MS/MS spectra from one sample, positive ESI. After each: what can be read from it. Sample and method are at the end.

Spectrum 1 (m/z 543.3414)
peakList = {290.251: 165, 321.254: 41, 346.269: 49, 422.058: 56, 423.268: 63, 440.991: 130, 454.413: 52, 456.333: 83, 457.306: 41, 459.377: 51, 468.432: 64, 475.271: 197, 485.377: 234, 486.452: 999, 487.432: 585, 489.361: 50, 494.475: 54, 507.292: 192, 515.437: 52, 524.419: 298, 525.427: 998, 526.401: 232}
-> Best ion formula, uncertain: C31H47N2O6+. This scan alone may not settle the call. Much of the strong signal is not assigned to this ion. RT 460 s.

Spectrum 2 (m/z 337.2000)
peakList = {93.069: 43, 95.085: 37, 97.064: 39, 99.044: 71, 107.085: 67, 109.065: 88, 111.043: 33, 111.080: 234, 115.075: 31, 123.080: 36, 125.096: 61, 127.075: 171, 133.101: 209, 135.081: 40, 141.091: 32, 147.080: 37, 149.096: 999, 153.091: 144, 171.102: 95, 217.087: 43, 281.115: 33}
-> Best ion formula, uncertain: C19H29O5+. The call may need more than this one scan. Confidence 0.66. RT 460 s.
Assigned peaks: 93.069 = C7H9+ | 99.044 = C5H7O2+ | 107.085 = C8H11+ | 109.065 = C7H9O+ | 111.080 = C7H11O+ | 125.096 = C8H13O+ | 127.075 = C7H11O2+ | 133.101 = C10H13+ | 135.081 = C9H11O+ | 149.096 = C10H13O+ | 153.091 = C9H13O2+ | 171.102 = C9H15O3+

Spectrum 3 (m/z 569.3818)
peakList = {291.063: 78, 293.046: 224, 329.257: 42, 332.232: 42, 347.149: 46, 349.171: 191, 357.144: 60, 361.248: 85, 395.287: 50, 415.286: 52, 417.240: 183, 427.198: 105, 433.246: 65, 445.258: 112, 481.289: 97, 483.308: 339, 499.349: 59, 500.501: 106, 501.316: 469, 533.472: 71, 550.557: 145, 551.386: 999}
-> Best ion formula, uncertain: C35H53O6+. Much of the strong signal is not assigned to this ion. RT 460 s.

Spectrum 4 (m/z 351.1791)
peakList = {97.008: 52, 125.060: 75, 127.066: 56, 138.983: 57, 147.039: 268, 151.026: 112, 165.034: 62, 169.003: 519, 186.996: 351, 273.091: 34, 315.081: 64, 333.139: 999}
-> Ion formula C19H27O6+; adduct and structure open. This scan alone may not settle the call. Much of the strong signal is not assigned to this ion. RT 462 s.

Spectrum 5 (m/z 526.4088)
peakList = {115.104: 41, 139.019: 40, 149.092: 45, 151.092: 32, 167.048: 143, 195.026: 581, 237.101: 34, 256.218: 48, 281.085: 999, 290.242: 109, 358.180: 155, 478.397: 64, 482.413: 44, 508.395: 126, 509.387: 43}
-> Ion formula C30H56NO6+; adduct and structure open. This scan alone may not settle the call. RT 464 s.

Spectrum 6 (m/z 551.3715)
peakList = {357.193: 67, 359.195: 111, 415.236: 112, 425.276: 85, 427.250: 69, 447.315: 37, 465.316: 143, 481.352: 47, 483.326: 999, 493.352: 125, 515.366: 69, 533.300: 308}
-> Best ion formula, uncertain: C35H51O5+. This scan alone may not settle the call. Confidence 0.75. RT 464 s.
Assigned peaks: 465.316 = C34H41O+ (loss of CH10O4) | 483.326 = C34H43O2+ (loss of CH8O3)

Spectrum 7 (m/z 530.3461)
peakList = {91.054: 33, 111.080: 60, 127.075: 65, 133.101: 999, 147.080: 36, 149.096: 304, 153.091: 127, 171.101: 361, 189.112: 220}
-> Ion C31H48NO6+, likely [M+NH4]+ of C31H44O6; structure open. Confidence 0.86. RT 465 s.
Assigned peaks: 111.080 = C7H11O+ | 127.075 = C7H11O2+ | 133.101 = C10H13+ | 149.096 = C10H13O+ | 153.091 = C9H13O2+ | 171.101 = C9H15O3+ | 189.112 = C9H17O4+

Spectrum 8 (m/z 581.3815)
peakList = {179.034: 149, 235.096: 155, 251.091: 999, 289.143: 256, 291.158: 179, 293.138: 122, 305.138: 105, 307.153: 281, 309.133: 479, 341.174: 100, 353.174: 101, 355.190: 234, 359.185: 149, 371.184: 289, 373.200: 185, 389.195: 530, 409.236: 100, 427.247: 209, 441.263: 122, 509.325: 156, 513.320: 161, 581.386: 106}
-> Best ion formula, uncertain: C36H53O6+. Confidence 0.58. RT 466 s.
Assigned peaks: 179.034 = C9H7O4+ | 235.096 = C13H15O4+ | 251.091 = C13H15O5+ | 289.143 = C17H21O4+ | 291.158 = C17H23O4+ | 293.138 = C16H21O5+ | 305.138 = C17H21O5+ | 307.153 = C17H23O5+ | 309.133 = C16H21O6+ | 341.174 = C21H25O4+ | 353.174 = C22H25O4+ | 355.190 = C22H27O4+ | 359.185 = C21H27O5+ | 371.184 = C22H27O5+ | 373.200 = C22H29O5+ | 389.195 = C22H29O6+ | 409.236 = C26H33O4+ | 427.247 = C26H35O5+ | 441.263 = C27H37O5+ | 509.325 = C32H45O5+ (loss of C4H8O) | 513.320 = C31H45O6+ (loss of C5H8) | 581.386 = C36H53O6+ (precursor)

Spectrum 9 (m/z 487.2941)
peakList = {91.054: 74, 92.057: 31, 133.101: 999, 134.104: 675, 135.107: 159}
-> Formula candidates: C31H39N2O3+ (89% of fragment height). If right, neutral C31H38N2O3, [M+H]+. If C31H39N2O3+: fragments: 133.101 C10H13+, 91.054 C7H7+. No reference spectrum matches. RT 468 s.

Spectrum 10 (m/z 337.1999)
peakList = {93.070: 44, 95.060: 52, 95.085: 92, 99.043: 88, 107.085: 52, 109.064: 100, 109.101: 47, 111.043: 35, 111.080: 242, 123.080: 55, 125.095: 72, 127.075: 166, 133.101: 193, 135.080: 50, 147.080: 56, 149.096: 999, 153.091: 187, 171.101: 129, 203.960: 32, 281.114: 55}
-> Best ion formula, uncertain: C19H29O5+. The call may need more than this one scan. Confidence 0.62. RT 469 s.
Assigned peaks: 93.070 = C7H9+ | 95.085 = C7H11+ | 99.043 = C5H7O2+ | 107.085 = C8H11+ | 109.064 = C7H9O+ | 109.101 = C8H13+ | 111.080 = C7H11O+ | 123.080 = C8H11O+ | 125.095 = C8H13O+ | 127.075 = C7H11O2+ | 133.101 = C10H13+ | 135.080 = C9H11O+ | 147.080 = C10H11O+ | 149.096 = C10H13O+ | 153.091 = C9H13O2+ | 171.101 = C9H15O3+

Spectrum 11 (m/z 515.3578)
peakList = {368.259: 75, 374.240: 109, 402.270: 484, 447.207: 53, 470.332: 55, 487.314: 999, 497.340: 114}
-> Ion formula C29H47N4O4+; adduct and structure open. This scan alone may not settle the call. Much of the strong signal is not assigned to this ion. RT 470 s.

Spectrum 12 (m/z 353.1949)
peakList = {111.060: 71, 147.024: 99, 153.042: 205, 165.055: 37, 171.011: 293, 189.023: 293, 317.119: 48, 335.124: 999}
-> Ion formula C19H29O6+; adduct and structure open. This scan alone may not settle the call. Much of the strong signal is not assigned to this ion. RT 471 s.

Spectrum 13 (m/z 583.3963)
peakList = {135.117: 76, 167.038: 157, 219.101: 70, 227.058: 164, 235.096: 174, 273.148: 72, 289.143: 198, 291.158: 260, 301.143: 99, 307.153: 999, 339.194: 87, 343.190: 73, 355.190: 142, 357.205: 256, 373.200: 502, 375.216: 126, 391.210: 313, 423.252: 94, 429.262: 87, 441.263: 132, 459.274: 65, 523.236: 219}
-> Formula candidates: C36H55O6+ (85% of fragment height). If C36H55O6+: assigned ions: 459.274 C27H39O6+, 441.263 C27H37O5+, 429.262 C26H37O5+, 423.252 C27H35O4+, 391.210 C22H31O6+, 375.216 C22H31O5+, 373.200 C22H29O5+, 357.205 C22H29O4+, 355.190 C22H27O4+, 343.190 C21H27O4+, 339.194 C22H27O3+, 307.153 C17H23O5+, 301.143 C18H21O4+, 291.158 C17H23O4+, 289.143 C17H21O4+, 273.148 C17H21O3+, 235.096 C13H15O4+, 219.101 C13H15O3+, 135.117 C10H15+. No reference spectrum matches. RT 471 s.

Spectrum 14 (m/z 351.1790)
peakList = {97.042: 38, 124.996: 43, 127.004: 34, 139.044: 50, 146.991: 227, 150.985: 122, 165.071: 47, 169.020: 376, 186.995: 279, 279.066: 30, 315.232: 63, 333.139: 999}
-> Ion formula C19H27O6+; adduct and structure open. This scan alone may not settle the call. Much of the strong signal is not assigned to this ion. RT 471 s.

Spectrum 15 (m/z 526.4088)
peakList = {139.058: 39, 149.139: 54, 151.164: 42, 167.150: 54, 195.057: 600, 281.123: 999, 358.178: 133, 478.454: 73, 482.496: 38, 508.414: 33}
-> Ion formula C30H56NO6+; adduct and structure open. This scan alone may not settle the call. RT 473 s.

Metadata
Source given for the study: soil microbial community
MS platform: LTQ Orbitrap Velos Pro
This injection: time: 0 min after wet-up; treatment: dry soil, no rewetting; material: arid grassland soil; method: LC-MS/MS positive mode, reversed-phase lipidomics
Dataset: Influence of drought and wet-up on the soil lipidome (PNNL Soils SFA)
Keywords: soil lipidomics, drought, wet-up
